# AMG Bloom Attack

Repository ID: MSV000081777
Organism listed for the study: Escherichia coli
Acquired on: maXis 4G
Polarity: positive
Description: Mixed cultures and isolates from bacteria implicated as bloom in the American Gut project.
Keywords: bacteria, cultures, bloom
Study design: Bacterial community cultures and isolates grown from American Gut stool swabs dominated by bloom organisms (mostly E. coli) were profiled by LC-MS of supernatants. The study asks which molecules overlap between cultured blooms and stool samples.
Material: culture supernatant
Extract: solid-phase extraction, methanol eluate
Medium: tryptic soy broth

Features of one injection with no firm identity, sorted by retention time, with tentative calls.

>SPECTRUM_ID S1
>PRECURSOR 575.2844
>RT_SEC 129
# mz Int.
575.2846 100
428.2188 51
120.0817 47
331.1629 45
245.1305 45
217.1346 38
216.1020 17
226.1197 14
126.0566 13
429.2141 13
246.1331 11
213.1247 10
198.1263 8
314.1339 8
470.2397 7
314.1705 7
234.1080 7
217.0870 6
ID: Likely NC(=O)CCC(NC(=O)C1CCCN1C(=O)C1CCCN1C(=O)C(N)Cc1ccccc1)C(=O)NC(CO)C(=O)O or a close isomer (C27H38N6O8, [M+H]+). Likely class: Polypeptides. Estimated probability 0.75.
Fragment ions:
575.2846 precursor
470.2397 C24H32N5O5+
429.2141 C22H29N4O5+
428.2188 C23H30N3O5+
314.1705 C14H24N3O5+
314.1339 C13H20N3O6+
245.1305 C19H17+
234.1080 C8H16N3O5+
217.1346 C13H17N2O+
216.1020 C13H14NO2+
198.1263 C14H16N+
120.0817 C8H10N+
Chance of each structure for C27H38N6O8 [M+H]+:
NC(=O)CCC(NC(=O)C1CCCN1C(=O)C1CCCN1C(=O)C(N)Cc1ccccc1)C(=O)NC(CO)C(=O)O, p=75%
other, p=25%

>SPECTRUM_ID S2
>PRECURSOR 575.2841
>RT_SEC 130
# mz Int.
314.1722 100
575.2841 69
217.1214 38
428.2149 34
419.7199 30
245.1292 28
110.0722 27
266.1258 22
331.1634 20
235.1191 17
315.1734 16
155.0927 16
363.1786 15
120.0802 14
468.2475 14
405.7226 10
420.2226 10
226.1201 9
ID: Tentatively NC(=O)CCC(NC(=O)C1CCCN1C(=O)C1CCCN1C(=O)C(N)Cc1ccccc1)C(=O)NC(CO)C(=O)O or a related isomer (C27H38N6O8, [M+H]+). Likely class: Polypeptides. Estimated probability 0.51.
Fragment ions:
575.2841 precursor
420.2226 C20H30N5O5+
245.1292 C14H17N2O2+
217.1214 C14H17O2+
155.0927 C6H11N4O+
120.0802 C8H10N+
Chance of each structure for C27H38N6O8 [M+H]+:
NC(=O)CCC(NC(=O)C1CCCN1C(=O)C1CCCN1C(=O)C(N)Cc1ccccc1)C(=O)NC(CO)C(=O)O, p=40%
other, p=60%

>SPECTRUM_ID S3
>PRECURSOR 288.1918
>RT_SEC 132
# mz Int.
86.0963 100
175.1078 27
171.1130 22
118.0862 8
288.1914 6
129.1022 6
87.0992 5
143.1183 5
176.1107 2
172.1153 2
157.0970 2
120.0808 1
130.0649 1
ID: Tentatively Ile-Gly-Val, CCC(C)C(N)C(=O)NCC(=O)NC(C(=O)O)C(C)C or a related isomer (C13H25N3O4, [M+H]+). Likely class: Polypeptides. Estimated probability 0.56.
Fragment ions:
288.1914 precursor
175.1078 C7H15N2O3+
171.1130 C8H15N2O2+
143.1183 C7H15N2O+
129.1022 C6H13N2O+
118.0862 C5H12NO2+
86.0963 C5H12N+
Chance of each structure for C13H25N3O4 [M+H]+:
Ile-Gly-Val, CCC(C)C(N)C(=O)NCC(=O)NC(C(=O)O)C(C)C, p=56%
Leu-Gly-Val, CC(C)CC(N)C(=O)NCC(=O)NC(C(=O)O)C(C)C, p=6%
other, p=38%
